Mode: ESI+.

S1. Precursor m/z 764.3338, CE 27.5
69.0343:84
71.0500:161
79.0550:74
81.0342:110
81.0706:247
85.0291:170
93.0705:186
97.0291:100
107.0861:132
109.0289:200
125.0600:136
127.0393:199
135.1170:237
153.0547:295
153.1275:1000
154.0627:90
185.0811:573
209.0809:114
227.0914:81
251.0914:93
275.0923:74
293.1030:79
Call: Tentative composition C34H54NO18+. Confidence 0.83.
Annotated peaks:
293.1030: C15H17O6+
275.0923: C15H15O5+
251.0914: C13H15O5+
227.0914: C11H15O5+
209.0809: C11H13O4+
185.0811: C9H13O4+
153.1275: C10H17O+
153.0547: C8H9O3+
135.1170: C10H15+
127.0393: C6H7O3+
125.0600: C7H9O2+
109.0289: C6H5O2+
107.0861: C8H11+
97.0291: C5H5O2+
93.0705: C7H9+
85.0291: C4H5O2+
81.0706: C6H9+
81.0342: C5H5O+
79.0550: C6H7+
71.0500: C4H7O+
69.0343: C4H5O+

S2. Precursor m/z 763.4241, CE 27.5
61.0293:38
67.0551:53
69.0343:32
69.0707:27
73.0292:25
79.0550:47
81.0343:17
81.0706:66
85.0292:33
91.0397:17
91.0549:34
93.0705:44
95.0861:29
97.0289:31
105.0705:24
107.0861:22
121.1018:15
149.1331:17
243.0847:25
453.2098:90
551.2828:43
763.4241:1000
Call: Fragments with one fitting formula: 149.1331 C11H17+, 121.1018 C9H13+, 107.0861 C8H11+, 105.0705 C8H9+, 97.0289 C5H5O2+, 95.0861 C7H11+, 93.0705 C7H9+, 91.0549 C7H7+, 91.0397 C3H7O3+, 81.0706 C6H9+.

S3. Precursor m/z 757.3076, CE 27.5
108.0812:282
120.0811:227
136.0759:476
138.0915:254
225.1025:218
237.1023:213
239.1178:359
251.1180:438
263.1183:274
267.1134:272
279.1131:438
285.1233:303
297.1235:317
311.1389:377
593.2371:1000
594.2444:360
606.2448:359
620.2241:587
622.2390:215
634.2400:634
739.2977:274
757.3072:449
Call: Precursor loses H2O to 739.2977. Fragments with one fitting formula: 138.0915 C8H12NO+, 136.0759 C8H10NO+, 120.0811 C8H10N+, 108.0812 C7H10N+. Formula candidates: C40H45N4O11+ (score 0.10, explains 96%).

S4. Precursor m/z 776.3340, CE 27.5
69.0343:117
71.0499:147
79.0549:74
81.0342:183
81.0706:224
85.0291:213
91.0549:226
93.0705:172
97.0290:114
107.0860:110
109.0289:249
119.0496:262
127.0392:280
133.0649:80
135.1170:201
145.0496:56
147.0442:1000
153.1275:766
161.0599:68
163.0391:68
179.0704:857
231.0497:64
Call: Tentative composition C35H54NO18+. Confidence 0.83.
Annotated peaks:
231.0497: C9H11O7+
179.0704: C10H11O3+
163.0391: C9H7O3+
161.0599: C10H9O2+
153.1275: C10H17O+
147.0442: C9H7O2+
145.0496: C6H9O4+
135.1170: C10H15+
133.0649: C9H9O+
127.0392: C6H7O3+
119.0496: C8H7O+
109.0289: C6H5O2+
107.0860: C8H11+
97.0290: C5H5O2+
93.0705: C7H9+
91.0549: C7H7+
85.0291: C4H5O2+
81.0706: C6H9+
81.0342: C5H5O+
79.0549: C6H7+
71.0499: C4H7O+
69.0343: C4H5O+

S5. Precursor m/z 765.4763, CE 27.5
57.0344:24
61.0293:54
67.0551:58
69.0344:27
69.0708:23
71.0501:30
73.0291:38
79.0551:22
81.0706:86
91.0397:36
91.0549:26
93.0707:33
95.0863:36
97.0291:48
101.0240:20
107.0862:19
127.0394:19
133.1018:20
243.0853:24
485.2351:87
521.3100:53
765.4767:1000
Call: Fragments with one fitting formula: 133.1018 C10H13+, 127.0394 C6H7O3+, 107.0862 C8H11+, 101.0240 C4H5O3+, 97.0291 C5H5O2+, 91.0549 C7H7+, 91.0397 C3H7O3+, 73.0291 C3H5O2+.

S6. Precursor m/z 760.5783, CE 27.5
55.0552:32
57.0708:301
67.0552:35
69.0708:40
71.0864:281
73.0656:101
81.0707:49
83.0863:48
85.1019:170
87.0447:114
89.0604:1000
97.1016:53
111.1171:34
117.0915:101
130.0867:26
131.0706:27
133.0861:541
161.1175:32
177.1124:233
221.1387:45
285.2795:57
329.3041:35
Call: [M+NH4]+ of C38H78O13; a weak lead is CCCCCCCCCCCCCCOCCOCCOCCOCCOCCOCCOCCOCCOCCOCCOCCOCCO or something close to it. Class: Organooxygen compounds. Confidence 0.52.
Annotated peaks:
285.2795: C18H37O2+
221.1387: C10H21O5+
177.1124: C8H17O4+
133.0861: C6H13O3+
117.0915: C6H13O2+
97.1016: C7H13+
89.0604: C4H9O2+
87.0447: C4H7O2+
85.1019: C6H13+
83.0863: C6H11+
81.0707: C6H9+
73.0656: C4H9O+
71.0864: C5H11+
69.0708: C5H9+
57.0708: C4H9+
Structure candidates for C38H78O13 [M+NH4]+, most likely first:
CCCCCCCCCCCCCCOCCOCCOCCOCCOCCOCCOCCOCCOCCOCCOCCOCCO (52%)
not listed (48%)

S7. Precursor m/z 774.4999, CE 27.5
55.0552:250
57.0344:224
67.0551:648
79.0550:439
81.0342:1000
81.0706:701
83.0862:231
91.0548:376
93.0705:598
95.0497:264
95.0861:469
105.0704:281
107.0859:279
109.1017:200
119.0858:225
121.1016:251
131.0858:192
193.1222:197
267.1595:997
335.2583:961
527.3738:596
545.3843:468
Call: Fragments with one fitting formula: 131.0858 C10H11+, 121.1016 C9H13+, 119.0858 C9H11+, 109.1017 C8H13+, 107.0859 C8H11+, 105.0704 C8H9+, 95.0861 C7H11+, 95.0497 C6H7O+, 93.0705 C7H9+, 91.0548 C7H7+, 83.0862 C6H11+, 81.0706 C6H9+.

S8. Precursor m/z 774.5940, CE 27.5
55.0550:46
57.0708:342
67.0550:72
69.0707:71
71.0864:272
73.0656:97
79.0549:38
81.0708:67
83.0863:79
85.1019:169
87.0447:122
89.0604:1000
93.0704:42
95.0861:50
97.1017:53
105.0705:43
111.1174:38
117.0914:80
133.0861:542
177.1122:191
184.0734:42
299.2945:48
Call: [M+NH4]+ of C39H80O13; a weak lead is CCCCCCCCCCCCCCCOCCOCCOCCOCCOCCOCCOCCOCCOCCOCCOCCOCCO or something close to it. Class: Organooxygen compounds. Confidence 0.54.
Annotated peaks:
299.2945: C19H39O2+
177.1122: C8H17O4+
133.0861: C6H13O3+
117.0914: C6H13O2+
105.0705: C8H9+
97.1017: C7H13+
95.0861: C7H11+
93.0704: C7H9+
89.0604: C4H9O2+
87.0447: C4H7O2+
85.1019: C6H13+
83.0863: C6H11+
81.0708: C6H9+
73.0656: C4H9O+
71.0864: C5H11+
69.0707: C5H9+
67.0550: C5H7+
57.0708: C4H9+
55.0550: C4H7+
Structure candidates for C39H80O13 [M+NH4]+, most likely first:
CCCCCCCCCCCCCCCOCCOCCOCCOCCOCCOCCOCCOCCOCCOCCOCCOCCO (54%)
not listed (46%)

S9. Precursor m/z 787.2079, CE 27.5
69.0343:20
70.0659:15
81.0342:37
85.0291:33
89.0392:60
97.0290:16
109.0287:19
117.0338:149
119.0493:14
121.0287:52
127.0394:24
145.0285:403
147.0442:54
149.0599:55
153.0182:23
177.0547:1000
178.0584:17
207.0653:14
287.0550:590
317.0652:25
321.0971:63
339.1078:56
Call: [M+H]+ of C37H38O19; a weak lead is COc1cc(C=CC(=O)OCC2OC(Oc3c(-c4ccc(O)cc4)oc4cc(OC5OC(CO)C(O)C(O)C5O)cc(O)c4c3=O)C(O)C(O)C2O)ccc1O or something close to it. Class: Flavonoids. Confidence 0.52.
Annotated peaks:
339.1078: C16H19O8+
321.0971: C16H17O7+
287.0550: C15H11O6+
177.0547: C10H9O3+
149.0599: C9H9O2+
147.0442: C9H7O2+
145.0285: C9H5O2+
121.0287: C7H5O2+
117.0338: C8H5O+
89.0392: C7H5+
Structure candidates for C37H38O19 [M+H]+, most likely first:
COc1cc(C=CC(=O)OCC2OC(OC3C(Oc4c(-c5ccc(O)cc5)oc5cc(O)cc(O)c5c4=O)OC(CO)C(O)C3O)C(O)C(O)C2O)ccc1O (9%)
COc1cc(C=CC(=O)OCC2OC(Oc3c(-c4ccc(O)cc4)oc4cc(OC5OC(CO)C(O)C(O)C5O)cc(O)c4c3=O)C(O)C(O)C2O)ccc1O (5%)
COc1cc(C=CC(=O)OC2C(Oc3cc(O)c4c(=O)c(OC5OC(CO)C(O)C(O)C5O)c(-c5ccc(O)cc5)oc4c3)OC(CO)C(O)C2O)ccc1O (5%)
Allivictoside F, COc1cc(C=CC(=O)OC2C(Oc3c(-c4ccc(O)cc4)oc4cc(OC5OC(CO)C(O)C(O)C5O)cc(O)c4c3=O)OC(CO)C(O)C2O)ccc1O (4%)
not listed (77%)

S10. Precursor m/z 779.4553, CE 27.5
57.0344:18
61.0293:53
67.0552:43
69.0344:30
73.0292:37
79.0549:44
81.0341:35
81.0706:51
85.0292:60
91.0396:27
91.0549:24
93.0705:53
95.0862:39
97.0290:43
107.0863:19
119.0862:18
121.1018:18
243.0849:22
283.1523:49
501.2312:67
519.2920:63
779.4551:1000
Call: Likely formula C40H68O13 ([M+Na]+, ion C40H68NaO13+). Confidence 0.81.
Annotated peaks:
779.4551: C40H68NaO13+ (precursor)
501.2312: C22H38NaO11+
283.1523: C13H24NaO5+
243.0849: C9H16NaO6+
121.1018: C9H13+
119.0862: C9H11+
107.0863: C8H11+
97.0290: C5H5O2+
95.0862: C7H11+
93.0705: C7H9+
91.0549: C7H7+
91.0396: C3H7O3+
85.0292: C4H5O2+
81.0706: C6H9+
81.0341: C5H5O+
79.0549: C6H7+
73.0292: C3H5O2+
69.0344: C4H5O+
67.0552: C5H7+
61.0293: C2H5O2+
57.0344: C3H5O+

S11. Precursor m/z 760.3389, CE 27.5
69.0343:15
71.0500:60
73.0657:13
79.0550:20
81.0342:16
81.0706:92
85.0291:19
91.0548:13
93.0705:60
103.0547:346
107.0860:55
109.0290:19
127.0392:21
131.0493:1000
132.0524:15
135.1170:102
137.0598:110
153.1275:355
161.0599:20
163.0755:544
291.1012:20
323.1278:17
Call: Fragments with one fitting formula: 153.1275 C10H17O+, 135.1170 C10H15+, 107.0860 C8H11+, 103.0547 C8H7+, 93.0705 C7H9+, 81.0706 C6H9+.

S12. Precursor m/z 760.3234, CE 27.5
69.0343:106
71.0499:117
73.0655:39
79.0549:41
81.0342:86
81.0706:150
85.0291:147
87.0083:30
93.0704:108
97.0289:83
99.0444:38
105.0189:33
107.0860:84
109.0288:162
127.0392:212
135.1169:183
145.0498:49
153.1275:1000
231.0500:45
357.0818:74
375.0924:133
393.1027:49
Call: Fragments with one fitting formula: 153.1275 C10H17O+, 135.1169 C10H15+, 127.0392 C6H7O3+, 109.0288 C6H5O2+, 107.0860 C8H11+, 97.0289 C5H5O2+, 93.0704 C7H9+, 85.0291 C4H5O2+, 81.0706 C6H9+, 81.0342 C5H5O+.

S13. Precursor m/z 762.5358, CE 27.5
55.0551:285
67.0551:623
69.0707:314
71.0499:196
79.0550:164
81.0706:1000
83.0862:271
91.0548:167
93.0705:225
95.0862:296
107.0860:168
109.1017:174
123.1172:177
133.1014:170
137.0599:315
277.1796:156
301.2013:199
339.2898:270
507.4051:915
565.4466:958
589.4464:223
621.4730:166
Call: Fragments with one fitting formula: 133.1014 C10H13+, 123.1172 C9H15+, 109.1017 C8H13+, 107.0860 C8H11+, 95.0862 C7H11+, 93.0705 C7H9+, 91.0548 C7H7+, 83.0862 C6H11+, 81.0706 C6H9+.

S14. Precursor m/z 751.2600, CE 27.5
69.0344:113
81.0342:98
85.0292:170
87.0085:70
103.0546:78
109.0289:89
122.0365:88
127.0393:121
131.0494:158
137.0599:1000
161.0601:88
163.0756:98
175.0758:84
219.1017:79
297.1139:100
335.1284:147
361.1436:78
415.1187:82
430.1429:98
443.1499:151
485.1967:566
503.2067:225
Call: Formula candidates: C39H43O15+ (score 0.69, explains 90%). The first would be C39H42O15 as [M+H]+. Under C39H43O15+: assigned ions: 503.2067 C30H31O7+, 485.1967 C30H29O6+, 443.1499 C27H23O6+, 415.1187 C25H19O6+, 361.1436 C23H21O4+, 335.1284 C21H19O4+, 297.1139 C18H17O4+, 219.1017 C13H15O3+, 175.0758 C11H11O2+, 163.0756 C10H11O2+, 161.0601 C10H9O2+, 137.0599 C8H9O2+, 131.0494 C9H7O+, 127.0393 C6H7O3+, 109.0289 C6H5O2+, 103.0546 C8H7+, 87.0085 C3H3O3+, 85.0292 C4H5O2+, 81.0342 C5H5O+, 69.0344 C4H5O+.

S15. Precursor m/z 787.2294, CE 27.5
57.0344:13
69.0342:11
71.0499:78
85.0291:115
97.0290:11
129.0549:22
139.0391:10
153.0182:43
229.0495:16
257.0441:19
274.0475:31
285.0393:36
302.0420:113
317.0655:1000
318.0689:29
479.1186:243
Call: [M+H]+ of C34H42O21; a weak lead is COc1cc(-c2oc3cc(OC4OC(COC5OC(C)C(O)C(O)C5O)C(O)C(O)C4O)cc(O)c3c(=O)c2OC2OC(CO)C(O)C(O)C2O)ccc1O or something close to it. Class: Flavonoids. Confidence 0.53.
Annotated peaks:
479.1186: C22H23O12+
317.0655: C16H13O7+
302.0420: C15H10O7+•
153.0182: C7H5O4+
85.0291: C4H5O2+
71.0499: C4H7O+
Structure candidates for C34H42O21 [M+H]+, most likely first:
COc1cc(-c2oc3cc(OC4OC(CO)C(O)C(O)C4O)cc(O)c3c(=O)c2OC2OC(COC3OC(C)C(O)C(O)C3O)C(O)C(O)C2O)ccc1O (12%)
COc1cc(-c2oc3cc(OC4OC(CO)C(O)C(O)C4O)cc(O)c3c(=O)c2OC2OC(CO)C(O)C(O)C2OC2OC(C)C(O)C(O)C2O)ccc1O (6%)
COc1cc(-c2oc3cc(OC4OC(COC5OC(C)C(O)C(O)C5O)C(O)C(O)C4O)cc(O)c3c(=O)c2OC2OC(CO)C(O)C(O)C2O)ccc1O (5%)
COc1ccc(-c2oc3cc(OC4OC(CO)C(O)C(O)C4O)cc(O)c3c(=O)c2OC2OC(COC3OC(C)C(O)C(O)C3O)C(O)C(O)C2O)cc1O (5%)
not listed (72%)

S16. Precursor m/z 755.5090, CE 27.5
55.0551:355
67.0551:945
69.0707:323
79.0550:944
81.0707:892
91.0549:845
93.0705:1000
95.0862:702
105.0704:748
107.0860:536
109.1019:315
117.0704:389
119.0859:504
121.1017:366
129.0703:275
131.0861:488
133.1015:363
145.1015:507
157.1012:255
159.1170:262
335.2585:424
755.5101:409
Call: Fragments with one fitting formula: 159.1170 C12H15+, 157.1012 C12H13+, 145.1015 C11H13+, 133.1015 C10H13+, 131.0861 C10H11+, 129.0703 C10H9+, 121.1017 C9H13+, 119.0859 C9H11+, 117.0704 C9H9+, 109.1019 C8H13+, 107.0860 C8H11+, 105.0704 C8H9+, 95.0862 C7H11+, 93.0705 C7H9+, 91.0549 C7H7+.

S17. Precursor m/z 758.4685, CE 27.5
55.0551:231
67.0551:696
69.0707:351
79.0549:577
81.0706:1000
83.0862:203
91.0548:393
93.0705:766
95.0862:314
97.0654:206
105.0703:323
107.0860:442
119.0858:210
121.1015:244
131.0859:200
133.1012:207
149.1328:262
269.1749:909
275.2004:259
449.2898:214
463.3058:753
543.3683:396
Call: Tentative composition C39H68NO13+. Confidence 0.59.
Annotated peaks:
463.3058: C27H43O6+
449.2898: C26H41O6+
275.2004: C18H27O2+
269.1749: C15H25O4+
149.1328: C11H17+
133.1012: C10H13+
131.0859: C10H11+
121.1015: C9H13+
119.0858: C9H11+
107.0860: C8H11+
105.0703: C8H9+
97.0654: C6H9O+
95.0862: C7H11+
93.0705: C7H9+
91.0548: C7H7+
83.0862: C6H11+
81.0706: C6H9+
79.0549: C6H7+
69.0707: C5H9+
67.0551: C5H7+
55.0551: C4H7+

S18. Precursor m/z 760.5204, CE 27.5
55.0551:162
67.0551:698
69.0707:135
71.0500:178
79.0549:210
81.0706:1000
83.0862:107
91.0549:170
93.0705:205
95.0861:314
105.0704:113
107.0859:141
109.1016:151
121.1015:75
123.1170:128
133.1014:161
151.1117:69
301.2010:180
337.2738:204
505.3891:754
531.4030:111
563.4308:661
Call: Likely formula C40H70O12 ([M+NH4]+, ion C40H74NO12+). Confidence 0.78.
Annotated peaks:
563.4308: C34H59O6+
505.3891: C31H53O5+
337.2738: C21H37O3+
301.2010: C16H29O5+
151.1117: C10H15O+
133.1014: C10H13+
123.1170: C9H15+
121.1015: C9H13+
109.1016: C8H13+
107.0859: C8H11+
105.0704: C8H9+
95.0861: C7H11+
93.0705: C7H9+
91.0549: C7H7+
83.0862: C6H11+
81.0706: C6H9+
79.0549: C6H7+
71.0500: C4H7O+
69.0707: C5H9+
67.0551: C5H7+
55.0551: C4H7+

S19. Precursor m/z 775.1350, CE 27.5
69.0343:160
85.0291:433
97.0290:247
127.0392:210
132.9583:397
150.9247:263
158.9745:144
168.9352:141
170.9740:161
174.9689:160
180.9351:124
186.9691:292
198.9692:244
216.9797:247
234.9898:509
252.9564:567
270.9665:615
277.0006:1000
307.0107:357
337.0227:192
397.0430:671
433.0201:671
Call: Fragments with one fitting formula: 127.0392 C6H7O3+, 97.0290 C5H5O2+, 85.0291 C4H5O2+.

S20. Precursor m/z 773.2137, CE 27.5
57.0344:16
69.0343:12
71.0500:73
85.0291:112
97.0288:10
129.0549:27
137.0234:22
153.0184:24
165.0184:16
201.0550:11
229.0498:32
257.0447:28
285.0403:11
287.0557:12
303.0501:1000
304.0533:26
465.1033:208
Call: Likely formula C33H40O21 ([M+H]+, ion C33H41O21+). Class: Flavonoids. Confidence 0.99.
Annotated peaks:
465.1033: C21H21O12+
303.0501: C15H11O7+
85.0291: C4H5O2+
71.0500: C4H7O+
Structure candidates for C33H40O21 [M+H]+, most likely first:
CC1OC(OC2C(Oc3c(-c4ccc(O)c(O)c4)oc4cc(OC5OC(CO)C(O)C(O)C5O)cc(O)c4c3=O)OC(CO)C(O)C2O)C(O)C(O)C1O (8%)
CC1OC(OCC2OC(Oc3c(-c4ccc(O)cc4)oc4cc(O)c(OC5OC(CO)C(O)C(O)C5O)c(O)c4c3=O)C(O)C(O)C2O)C(O)C(O)C1O (4%)
CC1OC(OCC2OC(Oc3cc(O)c4c(=O)c(OC5OC(CO)C(O)C(O)C5O)c(-c5ccc(O)c(O)c5)oc4c3)C(O)C(O)C2O)C(O)C(O)C1O (3%)
not listed (85%)

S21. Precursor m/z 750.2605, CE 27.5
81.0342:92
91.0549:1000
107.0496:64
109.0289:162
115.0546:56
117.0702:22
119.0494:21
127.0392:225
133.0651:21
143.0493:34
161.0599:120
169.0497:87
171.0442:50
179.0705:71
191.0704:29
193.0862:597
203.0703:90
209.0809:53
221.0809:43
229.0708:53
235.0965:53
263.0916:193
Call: Formula candidates: C35H44NO17+ (score 0.81, explains 100%). The first would be C35H40O17 as [M+NH4]+. Under C35H44NO17+: assigned ions: 263.0916 C14H15O5+, 235.0965 C13H15O4+, 229.0708 C10H13O6+, 221.0809 C12H13O4+, 209.0809 C11H13O4+, 203.0703 C12H11O3+, 193.0862 C11H13O3+, 179.0705 C10H11O3+, 171.0442 C11H7O2+, 169.0497 C8H9O4+, 161.0599 C10H9O2+, 127.0392 C6H7O3+, 115.0546 C9H7+, 109.0289 C6H5O2+, 107.0496 C7H7O+, 91.0549 C7H7+, 81.0342 C5H5O+.

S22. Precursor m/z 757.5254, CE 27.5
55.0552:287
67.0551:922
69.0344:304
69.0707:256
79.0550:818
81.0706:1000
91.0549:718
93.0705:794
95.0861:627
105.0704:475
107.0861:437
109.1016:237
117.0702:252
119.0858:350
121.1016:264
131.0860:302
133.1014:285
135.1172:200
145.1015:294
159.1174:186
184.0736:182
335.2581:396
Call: Fragments with one fitting formula: 159.1174 C12H15+, 145.1015 C11H13+, 135.1172 C10H15+, 133.1014 C10H13+, 131.0860 C10H11+, 121.1016 C9H13+, 119.0858 C9H11+, 117.0702 C9H9+, 109.1016 C8H13+, 107.0861 C8H11+, 105.0704 C8H9+, 95.0861 C7H11+, 93.0705 C7H9+, 91.0549 C7H7+, 81.0706 C6H9+.

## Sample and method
Study organism: Arundina graminifolia
MS platform: Q Exactive
Project: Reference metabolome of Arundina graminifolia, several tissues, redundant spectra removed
